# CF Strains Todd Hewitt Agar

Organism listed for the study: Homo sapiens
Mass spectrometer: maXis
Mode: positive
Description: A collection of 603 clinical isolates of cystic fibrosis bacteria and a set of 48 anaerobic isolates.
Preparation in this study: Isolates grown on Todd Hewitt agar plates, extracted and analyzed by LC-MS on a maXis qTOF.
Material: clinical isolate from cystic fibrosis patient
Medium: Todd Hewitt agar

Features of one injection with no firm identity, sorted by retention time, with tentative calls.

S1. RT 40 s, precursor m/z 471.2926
84.0818:0.059 (C5H10N+);86.0967:0.109 (C5H12N+);103.0542:0.057 (C8H7+);129.1028:0.175 (C6H13N2O+);130.0501:0.140 (C5H8NO3+);136.0595:0.077 (C4H10NO4+);143.1187:0.060 (C7H15N2O+);147.0765:0.299 (C5H11N2O3+);226.1558:0.075;227.1023:0.073;235.1188:0.059;244.1275:1.000 (C10H18N3O4+);245.1286:0.129;261.1417:0.132
Annotation: Tentative composition C21H39N6O6+. A better scan would help confirm this. Confidence 0.66.
Structure candidates for C21H38N6O6 [M+H]+, most likely first: 0.11 CC(C)C(NC(=O)C(N)CCCCN)C(=O)N1CCCC1C(=O)NC(CCC(N)=O)C(=O)O (in silico) | 0.89 none of these

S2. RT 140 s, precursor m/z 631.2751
129.1021:0.112 (C6H13N2O+);166.0532:0.142 (C5H12NO3S+);181.1280:0.097 (C5H17N4O3+);199.1064:0.215 (C9H15N2O3+);209.0905:0.126 (C10H13N2O3+);263.1053:1.000;264.1105:0.196;331.1998:0.087 (C19H27N2O3+);351.1691:0.109 (C13H27N4O5S+);369.1905:0.115;486.0847:0.087;549.0596:0.110;567.3434:0.091;631.2777:0.486 (precursor)
Annotation: C26H43N6O10S+; most likely C26H42N6O10S as [M+H]+. No structure assigned. A better scan would help confirm this. Confidence 0.81.
Structure candidates for C26H42N6O10S [M+H]+, most likely first: 0.17 CS(=O)CCC(NC(=O)C1CCCN1C(=O)C(CCC(=O)O)NC(=O)C(CCCCN)NC(=O)C1CCC(=O)N1)C(=O)O (in silico) | 0.83 none of these

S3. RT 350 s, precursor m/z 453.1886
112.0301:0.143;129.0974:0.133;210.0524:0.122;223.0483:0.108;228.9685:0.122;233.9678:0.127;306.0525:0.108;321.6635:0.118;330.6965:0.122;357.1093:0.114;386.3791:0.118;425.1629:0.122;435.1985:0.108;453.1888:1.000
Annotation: Tentative composition C24H30NaO7+. This ion alone may not settle the call.

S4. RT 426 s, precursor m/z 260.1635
95.0857:0.135 (C7H11+ (loss of C9H11NO2));107.0495:0.132 (C7H7O+ (loss of C9H15NO));112.9853:0.168;131.0006:0.274;146.0591:0.237 (C9H8NO+ (loss of C7H14O));147.0672:0.334;148.0749:0.180 (C9H10NO+ (loss of C7H12O));149.0133:0.120;161.0471:0.114;175.0630:1.000;176.0663:0.276;188.0670:0.400;189.0818:0.114;260.1627:0.603 (precursor)
Annotation: [M+H]+ of C16H21NO2; probably 2-heptyl-3-hydroxy-4(1H)-Quinolone, CCCCCCCc1nc2ccccc2c(O)c1O or a near isomer. Likely class: Quinolines and derivatives. Confidence 0.75.
Structure candidates for C16H21NO2 [M+H]+, most likely first: 0.43 2-heptyl-3-hydroxy-4(1H)-Quinolone, CCCCCCCc1nc2ccccc2c(O)c1O | 0.57 none of these

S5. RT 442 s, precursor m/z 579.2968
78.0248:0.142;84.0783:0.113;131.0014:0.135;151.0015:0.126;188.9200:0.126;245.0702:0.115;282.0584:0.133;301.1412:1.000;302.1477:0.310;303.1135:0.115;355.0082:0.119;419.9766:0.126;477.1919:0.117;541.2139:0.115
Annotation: Tentative composition C32H44NaO8+. A better scan would help confirm this.

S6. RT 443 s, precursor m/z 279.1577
93.0322:0.134 (C6H5O+ (loss of C10H18O3));93.0687:0.134 (C7H9+ (loss of C9H14O4));104.8638:0.140;120.0874:0.127;121.0274:0.432 (C7H5O2+ (loss of C9H18O2));129.9704:0.129;149.0215:1.000 (C8H5O3+ (loss of C8H18O));150.0270:0.213;155.1059:0.127 (C9H15O2+ (loss of C7H8O2));178.0768:0.138;191.0838:0.248 (C15H11+ (loss of CH12O4));193.0986:0.149;203.0835:0.204;219.1106:0.162
Annotation: C16H23O4+; most likely C16H22O4 as [M+H]+. No structure assigned. Likely class: Benzene and substituted derivatives. Confidence 0.88.
Structure candidates for C16H22O4 [M+H]+, most likely first: 0.25 Dibutyl phthalate, CCCCOC(=O)c1ccccc1C(=O)OCCCC | 0.04 2-Methyl butyl propyl phthalate, CCCOC(=O)c1ccccc1C(=O)OCC(C)CC | 0.04 Diisobutyl phthalate, CC(C)COC(=O)c1ccccc1C(=O)OCC(C)C | 0.67 none of these

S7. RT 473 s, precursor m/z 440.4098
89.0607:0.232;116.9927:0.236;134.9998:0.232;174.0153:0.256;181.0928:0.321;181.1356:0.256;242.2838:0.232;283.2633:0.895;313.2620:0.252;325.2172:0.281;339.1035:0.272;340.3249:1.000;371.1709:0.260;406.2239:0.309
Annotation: Tentative composition C27H54NO3+. A better scan would help confirm this. Some main peaks are unassigned, so the spectrum may be mixed.

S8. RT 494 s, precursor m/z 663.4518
344.7862:0.104;383.1386:0.101 (C22H24O4P+);435.1978:0.115;439.2064:0.312;441.2130:0.107;478.7696:0.138;495.2651:0.555 (C30H40O4P+ (loss of C12H24));496.2633:0.270;497.2724:0.106;551.3254:1.000 (C34H48O4P+ (loss of C8H16));552.3337:0.128;553.9878:0.109;607.3854:0.328 (C38H56O4P+ (loss of C4H8));608.3888:0.198
Annotation: Tentatively Tris(2,4-di-tert-butylphenyl)phosphate, CC(C)(C)c1ccc(OP(=O)(Oc2ccc(C(C)(C)C)cc2C(C)(C)C)Oc2ccc(C(C)(C)C)cc2C(C)(C)C)c(C(C)(C)C)c1 or a related isomer (C42H63O4P, [M+H]+). Likely class: Organic phosphoric acids and derivatives. Confidence 0.58.
Structure candidates for C42H63O4P [M+H]+, most likely first: 0.43 Tris(2,4-di-tert-butylphenyl)phosphate, CC(C)(C)c1ccc(OP(=O)(Oc2ccc(C(C)(C)C)cc2C(C)(C)C)Oc2ccc(C(C)(C)C)cc2C(C)(C)C)c(C(C)(C)C)c1 | 0.06 tris(2,6-ditert-butylphenyl) phosphate, CC(C)(C)c1cccc(C(C)(C)C)c1OP(=O)(Oc1c(C(C)(C)C)cccc1C(C)(C)C)Oc1c(C(C)(C)C)cccc1C(C)(C)C | 0.51 none of these

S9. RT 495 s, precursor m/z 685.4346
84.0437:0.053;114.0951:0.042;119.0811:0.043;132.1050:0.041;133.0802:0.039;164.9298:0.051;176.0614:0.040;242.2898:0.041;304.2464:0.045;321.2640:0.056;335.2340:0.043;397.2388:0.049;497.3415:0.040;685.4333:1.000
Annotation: Composition C42H63NaO4P+; not identified further. This ion alone may not settle the call.

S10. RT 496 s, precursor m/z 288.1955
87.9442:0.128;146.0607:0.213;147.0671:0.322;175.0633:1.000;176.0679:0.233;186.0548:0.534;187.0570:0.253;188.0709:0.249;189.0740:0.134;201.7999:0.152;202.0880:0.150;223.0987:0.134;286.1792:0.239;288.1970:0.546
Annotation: Composition C18H26NO2+; not identified further.

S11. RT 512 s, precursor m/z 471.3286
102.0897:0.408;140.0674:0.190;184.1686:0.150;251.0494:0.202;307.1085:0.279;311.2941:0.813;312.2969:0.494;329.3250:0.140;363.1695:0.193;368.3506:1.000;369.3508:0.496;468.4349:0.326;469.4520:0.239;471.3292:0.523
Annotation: Unassigned.

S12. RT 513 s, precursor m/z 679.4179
353.2658:1.000;353.3179:0.039;354.2686:0.029;495.2664:0.135 (C28H40NaO6+ (loss of C11H20O2));496.2698:0.063;551.3268:0.102;552.3315:0.075;553.3370:0.053;607.3936:0.144;608.3962:0.031;664.4610:0.040;677.3282:0.036;677.3973:0.080;679.4194:0.569 (precursor)
Annotation: Likely CC(C)(C)c1cc(CCC(=O)OCC(CO)(CO)COC(=O)CCc2cc(C(C)(C)C)c(O)c(C(C)(C)C)c2)cc(C(C)(C)C)c1O (C39H60O8, [M+Na]+). This ion alone may not settle the call. Confidence 0.73.

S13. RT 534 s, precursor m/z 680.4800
163.9104:0.121;264.0080:0.113;495.2649:0.566 (C30H40O4P+ (loss of C12H27N));496.2717:0.145;497.3110:0.132;551.3279:0.987 (C34H48O4P+ (loss of C8H19N));552.3325:0.428;553.3306:0.148;607.3942:1.000 (C38H56O4P+ (loss of C4H11N));608.3970:0.351;663.4587:0.605;664.4526:0.178;677.4202:0.182;678.4098:0.123
Annotation: Tentatively Tris(2,4-di-tert-butylphenyl)phosphate, CC(C)(C)c1ccc(OP(=O)(Oc2ccc(C(C)(C)C)cc2C(C)(C)C)Oc2ccc(C(C)(C)C)cc2C(C)(C)C)c(C(C)(C)C)c1 or a related isomer (C42H63O4P, [M+NH4]+). Likely class: Organic phosphoric acids and derivatives. Confidence 0.58.
Structure candidates for C42H63O4P [M+NH4]+, most likely first: 0.43 Tris(2,4-di-tert-butylphenyl)phosphate, CC(C)(C)c1ccc(OP(=O)(Oc2ccc(C(C)(C)C)cc2C(C)(C)C)Oc2ccc(C(C)(C)C)cc2C(C)(C)C)c(C(C)(C)C)c1 | 0.57 none of these

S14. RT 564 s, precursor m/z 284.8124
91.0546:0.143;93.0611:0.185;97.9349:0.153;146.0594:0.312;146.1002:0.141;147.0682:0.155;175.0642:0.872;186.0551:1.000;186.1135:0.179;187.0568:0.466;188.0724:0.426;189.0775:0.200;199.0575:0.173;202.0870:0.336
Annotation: Not annotated.

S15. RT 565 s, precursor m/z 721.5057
495.2635:0.204 (C30H40O4P+);496.2617:0.154 (C29H39NO4P+);551.3293:0.436 (C34H48O4P+ (loss of C10H22N2));577.5323:0.125 (C41H69O+ (loss of C3HN2O3P));607.3865:0.398 (C38H56O4P+ (loss of C6H14N2));607.5059:0.076;608.3923:0.131;609.3883:0.079;663.4519:0.374 (C42H64O4P+ (loss of C2H6N2));664.4580:0.102;685.4353:1.000;685.5872:0.102;686.4395:0.102;687.6375:0.079
Annotation: Tentative composition C44H70N2O4P+. This ion alone may not settle the call. Confidence 0.79.

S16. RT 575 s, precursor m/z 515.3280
197.0377:0.176;209.1685:0.100;258.1650:0.101;291.0757:0.428 (C15H16O4P+);292.0789:0.134;347.1393:0.824 (C19H24O4P+ (loss of C12H24));347.1973:0.129;348.1450:0.233;385.1877:0.122;403.2026:1.000 (C23H32O4P+ (loss of C8H16));404.2055:0.691;405.2014:0.188;459.2623:0.393 (C27H40O4P+ (loss of C4H8));512.5050:0.111
Annotation: C31H48O4P+; most likely C31H47O4P as [M+H]+. No structure assigned. Confidence 0.83.
Structure candidates for C31H47O4P [M+H]+, most likely first: 0.06 CC(=O)CP(=O)(Oc1ccc(C(C)(C)C)cc1C(C)(C)C)Oc1ccc(C(C)(C)C)cc1C(C)(C)C (in silico) | 0.06 CC(C)(C)c1cc2c(c(C(C)(C)C)c1)OP(=O)(O)Oc1c(cc(C(C)(C)C)cc1C(C)(C)C)CCC2 | 0.88 none of these

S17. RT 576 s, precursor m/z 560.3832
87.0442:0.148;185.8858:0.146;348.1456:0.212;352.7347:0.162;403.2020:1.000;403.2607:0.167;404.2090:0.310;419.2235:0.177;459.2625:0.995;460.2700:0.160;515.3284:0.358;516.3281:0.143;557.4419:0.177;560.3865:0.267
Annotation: Fragments with one fitting formula: 87.0442 C4H7O2+.

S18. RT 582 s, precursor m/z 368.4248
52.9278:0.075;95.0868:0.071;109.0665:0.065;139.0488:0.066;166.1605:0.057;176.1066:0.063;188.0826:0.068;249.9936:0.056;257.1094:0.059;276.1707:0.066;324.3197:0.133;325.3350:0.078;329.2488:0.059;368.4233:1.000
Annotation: Tentative composition C25H54N+.

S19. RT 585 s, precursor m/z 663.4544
439.2025:0.219 (C26H32O4P+);440.2003:0.090;495.2650:1.000 (C30H40O4P+ (loss of C12H24));496.2676:0.278;497.2693:0.089;510.5678:0.083;551.3284:0.815 (C34H48O4P+ (loss of C8H16));552.3321:0.441;553.3245:0.136;607.3919:0.439 (C38H56O4P+ (loss of C4H8));608.3912:0.253;608.4637:0.112;609.4027:0.129 (C38H58O4P+ (loss of C4H6));663.4575:0.158 (precursor)
Annotation: Tentatively Tris(2,4-di-tert-butylphenyl)phosphate, CC(C)(C)c1ccc(OP(=O)(Oc2ccc(C(C)(C)C)cc2C(C)(C)C)Oc2ccc(C(C)(C)C)cc2C(C)(C)C)c(C(C)(C)C)c1 (C42H63O4P, [M+H]+). Likely class: Organic phosphoric acids and derivatives. Confidence 0.56.
Structure candidates for C42H63O4P [M+H]+, most likely first: 0.56 Tris(2,4-di-tert-butylphenyl)phosphate, CC(C)(C)c1ccc(OP(=O)(Oc2ccc(C(C)(C)C)cc2C(C)(C)C)Oc2ccc(C(C)(C)C)cc2C(C)(C)C)c(C(C)(C)C)c1 | 0.44 none of these

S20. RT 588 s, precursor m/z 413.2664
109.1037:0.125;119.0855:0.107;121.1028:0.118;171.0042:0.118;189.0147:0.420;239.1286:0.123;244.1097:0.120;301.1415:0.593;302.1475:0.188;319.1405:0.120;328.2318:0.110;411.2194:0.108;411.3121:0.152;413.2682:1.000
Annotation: Tentatively Diisooctyl phthalate, CC(C)CCCCCOC(=O)c1ccccc1C(=O)OCCCCCC(C)C or a related isomer (C24H38O4, [M+Na]+).

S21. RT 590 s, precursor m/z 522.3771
86.0962:0.292;87.1016:0.087;121.0306:0.090;130.1601:0.113;132.1019:0.267;133.1074:0.140;149.0233:1.000 (C8H5O3+);150.0277:0.146;151.0338:0.097;167.0352:0.113;177.1129:0.099;188.9065:0.112;283.2618:0.088 (C18H35O2+);314.2127:0.099
Annotation: Tentative composition C30H52NO6+. Confidence 0.63.

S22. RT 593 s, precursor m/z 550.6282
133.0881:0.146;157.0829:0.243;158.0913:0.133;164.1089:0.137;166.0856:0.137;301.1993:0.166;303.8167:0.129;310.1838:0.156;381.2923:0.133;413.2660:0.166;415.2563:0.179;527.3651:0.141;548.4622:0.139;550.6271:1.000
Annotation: Tentative composition C38H80N+. Some main peaks are unassigned, so the spectrum may be mixed.

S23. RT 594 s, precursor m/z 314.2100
130.0711:0.115;132.0798:0.128 (C9H10N+ (loss of C11H18O2));146.0604:0.418 (C9H8NO+ (loss of C11H20O));174.0529:0.135 (C10H8NO2+ (loss of C10H20));175.0621:1.000;176.0678:0.211;186.0519:0.193;188.0668:0.465;189.0742:0.220;200.0693:0.169 (C12H10NO2+ (loss of C8H18));230.1186:0.166 (C14H16NO2+ (loss of C6H12));255.1139:0.146;312.3231:0.229;314.2079:0.189 (precursor)
Annotation: C20H28NO2+; most likely C20H27NO2 as [M+H]+. No structure assigned. Likely class: Quinolines and derivatives. Confidence 0.83.
Structure candidates for C20H27NO2 [M+H]+, most likely first: 0.15 1-hydroxy-2-[(Z)-undec-4-enyl]quinolin-4-one, CCCCCCC=CCCCc1cc(=O)c2ccccc2n1O | 0.85 none of these

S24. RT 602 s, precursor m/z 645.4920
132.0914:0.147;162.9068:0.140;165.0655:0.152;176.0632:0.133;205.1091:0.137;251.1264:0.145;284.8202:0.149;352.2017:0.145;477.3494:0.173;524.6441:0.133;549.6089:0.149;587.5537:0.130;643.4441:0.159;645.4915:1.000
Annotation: Tentative composition C34H70NaO9+. This ion alone may not settle the call.

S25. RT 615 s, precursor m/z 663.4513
133.1008:0.087 (C10H13+);155.0417:0.090;341.1967:0.109;345.1644:0.107 (C27H21+);437.4153:0.086 (C32H53+);495.2669:0.176 (C30H40O4P+ (loss of C12H24));538.6319:0.094;551.3268:0.765 (C34H48O4P+ (loss of C8H16));552.3300:0.250;553.3411:0.116 (C34H50O4P+ (loss of C8H14));607.3888:1.000 (C38H56O4P+ (loss of C4H8));608.3919:0.363;609.3953:0.095;663.4540:0.776 (precursor)
Annotation: C42H64O4P+; most likely C42H63O4P as [M+H]+. No structure assigned. Likely class: Organic phosphoric acids and derivatives. Confidence 0.83.
Structure candidates for C42H63O4P [M+H]+, most likely first: 0.31 Tris(2,4-di-tert-butylphenyl)phosphate, CC(C)(C)c1ccc(OP(=O)(Oc2ccc(C(C)(C)C)cc2C(C)(C)C)Oc2ccc(C(C)(C)C)cc2C(C)(C)C)c(C(C)(C)C)c1 | 0.69 none of these

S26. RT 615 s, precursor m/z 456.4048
97.1005:0.094 (C7H13+);124.1139:0.091;135.1036:0.100;142.1231:1.000 (C8H16NO+);143.1255:0.163;174.1470:0.193 (C9H20NO2+);175.1525:0.112;186.1460:0.105;189.0157:0.102;240.2302:0.099 (C15H30NO+);283.2627:0.699 (C18H35O2+ (loss of C9H19NO2));284.2652:0.165;301.1440:0.097;316.2821:0.115 (C18H38NO3+ (loss of C9H16O))
Annotation: Tentative composition C27H54NO4+. Confidence 0.85.

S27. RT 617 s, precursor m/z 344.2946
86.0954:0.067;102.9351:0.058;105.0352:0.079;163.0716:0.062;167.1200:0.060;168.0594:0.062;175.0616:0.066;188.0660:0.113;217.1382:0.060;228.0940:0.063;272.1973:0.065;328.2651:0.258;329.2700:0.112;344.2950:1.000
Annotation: Tentative composition C23H38NO+.

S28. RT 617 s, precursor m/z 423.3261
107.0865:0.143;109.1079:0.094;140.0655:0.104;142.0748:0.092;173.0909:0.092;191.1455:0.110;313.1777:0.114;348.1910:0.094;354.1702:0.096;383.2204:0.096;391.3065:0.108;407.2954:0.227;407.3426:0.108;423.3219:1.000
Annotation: Fragments with one fitting formula: 107.0865 C8H11+.

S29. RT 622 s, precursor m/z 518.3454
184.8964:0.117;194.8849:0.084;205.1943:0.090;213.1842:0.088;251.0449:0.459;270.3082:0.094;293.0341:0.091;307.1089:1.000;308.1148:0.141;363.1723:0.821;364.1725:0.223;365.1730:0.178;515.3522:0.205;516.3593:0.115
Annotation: C31H50O4P+; most likely C31H49O4P as [M+H]+. No structure assigned. Likely class: Organic phosphoric acids and derivatives. What was isolated is the M+1 isotope of that ion. Confidence 0.82.
